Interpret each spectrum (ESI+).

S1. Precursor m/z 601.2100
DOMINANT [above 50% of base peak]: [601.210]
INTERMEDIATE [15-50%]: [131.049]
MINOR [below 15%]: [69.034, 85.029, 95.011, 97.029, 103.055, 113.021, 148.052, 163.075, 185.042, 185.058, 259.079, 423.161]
Small ions: 103.055 C8H7+, 97.029 C5H5O2+, 85.029 C4H5O2+, 69.034 C4H5O+. Candidate ion formulas, none certain: C25H38NaO15+ (score 0.25, explains 97%). CE 27.5.

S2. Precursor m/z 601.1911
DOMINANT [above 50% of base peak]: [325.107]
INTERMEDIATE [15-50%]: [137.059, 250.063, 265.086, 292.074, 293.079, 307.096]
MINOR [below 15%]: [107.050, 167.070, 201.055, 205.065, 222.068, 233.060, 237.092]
Tentative composition C30H33O13+. Estimated probability 0.83. CE 27.5.
Peaks: 107.050 C7H7O+; 137.059 C8H9O2+; 167.070 C9H11O3+; 201.055 C12H9O3+; 205.065 C15H9O+; 222.068 C15H10O2+•; 233.060 C16H9O2+; 237.092 C16H13O2+; 250.063 C16H10O3+•; 265.086 C17H13O3+; 292.074 C18H12O4+•; 307.096 C19H15O4+; 325.107 C19H17O5+

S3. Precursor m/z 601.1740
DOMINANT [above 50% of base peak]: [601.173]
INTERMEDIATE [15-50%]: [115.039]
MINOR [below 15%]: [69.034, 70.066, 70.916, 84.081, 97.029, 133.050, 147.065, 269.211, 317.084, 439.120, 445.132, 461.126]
Mass differences fit C6H10O5 to 439.120. Small ions: 115.039 C5H7O3+, 97.029 C5H5O2+, 84.081 C5H10N+, 70.066 C4H8N+. Possible markers: 70.066 (proline immonium). CE 27.5.

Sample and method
Source given for the study: Clematis chinensis
Acquired on: Q Exactive
Title: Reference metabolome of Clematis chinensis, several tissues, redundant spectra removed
